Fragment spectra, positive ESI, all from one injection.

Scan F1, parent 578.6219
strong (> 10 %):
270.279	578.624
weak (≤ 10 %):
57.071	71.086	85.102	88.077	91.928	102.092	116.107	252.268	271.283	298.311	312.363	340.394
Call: Main product ions: 340.394 C23H50N+, 270.279 C17H36NO+, 57.071 C4H9+. C39H80NO+; most likely C39H79NO as [M+H]+. No structure assigned. Retention 16.0 min.
Candidates for C39H79NO [M+H]+, with the chance of each: CCCCCCCCCCCCCCCCCCCCCCN(C)C(=O)CCCCCCCCCCCCCCC (in silico), p=9%; CCCCCCCCCCCCCCCCCCCCCCNC(=O)CCCCCCCCCCCCCCCC (in silico), p=4%; something else, p=87%

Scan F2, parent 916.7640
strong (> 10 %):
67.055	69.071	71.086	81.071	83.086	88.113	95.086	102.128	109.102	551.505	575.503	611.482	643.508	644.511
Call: Small ions: 102.128 C6H16N+, 95.086 C7H11+, 88.113 C5H14N+, 81.071 C6H9+, 71.086 C5H11+. Retention 16.0 min.

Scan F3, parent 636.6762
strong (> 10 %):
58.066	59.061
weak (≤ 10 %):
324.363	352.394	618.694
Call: Formula candidates: C41H86N3O+ 0.71. Top candidate: [M+H]+ of C41H85N3O. Under C41H86N3O+: assigned ions: 352.394 C24H50N+, 324.363 C22H46N+, 59.061 C2H7N2+, 58.066 C3H8N+. Retention 16.0 min.

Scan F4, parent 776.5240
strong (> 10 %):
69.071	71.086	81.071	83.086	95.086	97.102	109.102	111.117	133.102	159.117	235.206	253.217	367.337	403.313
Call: Small ions: 159.117 C12H15+, 97.102 C7H13+, 95.086 C7H11+, 81.071 C6H9+, 69.071 C5H9+. Retention 16.0 min.

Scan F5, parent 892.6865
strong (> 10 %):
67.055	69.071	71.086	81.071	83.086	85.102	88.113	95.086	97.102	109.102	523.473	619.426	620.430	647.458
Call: Small ions: 109.102 C8H13+, 95.086 C7H11+, 88.113 C5H14N+, 81.071 C6H9+, 71.086 C5H11+. Retention 16.0 min.

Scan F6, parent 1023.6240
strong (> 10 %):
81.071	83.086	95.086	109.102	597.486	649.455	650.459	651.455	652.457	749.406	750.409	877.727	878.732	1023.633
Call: Small ions: 109.102 C8H13+, 95.086 C7H11+, 83.086 C6H11+, 81.071 C6H9+. Retention 16.0 min.

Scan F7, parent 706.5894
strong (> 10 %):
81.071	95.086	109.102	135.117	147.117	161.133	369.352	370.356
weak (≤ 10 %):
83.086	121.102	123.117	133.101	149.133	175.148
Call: Small ions: 161.133 C12H17+, 147.117 C11H15+, 135.117 C10H15+, 109.102 C8H13+, 95.086 C7H11+. Retention 16.1 min.

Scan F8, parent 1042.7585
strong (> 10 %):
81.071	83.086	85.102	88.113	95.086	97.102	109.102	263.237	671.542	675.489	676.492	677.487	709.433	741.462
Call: Small ions: 109.102 C8H13+, 95.086 C7H11+, 88.113 C5H14N+, 83.086 C6H11+, 81.071 C6H9+. Retention 16.1 min.

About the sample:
Organism: Homo sapiens
Instrument: Q-Exactive
Preparation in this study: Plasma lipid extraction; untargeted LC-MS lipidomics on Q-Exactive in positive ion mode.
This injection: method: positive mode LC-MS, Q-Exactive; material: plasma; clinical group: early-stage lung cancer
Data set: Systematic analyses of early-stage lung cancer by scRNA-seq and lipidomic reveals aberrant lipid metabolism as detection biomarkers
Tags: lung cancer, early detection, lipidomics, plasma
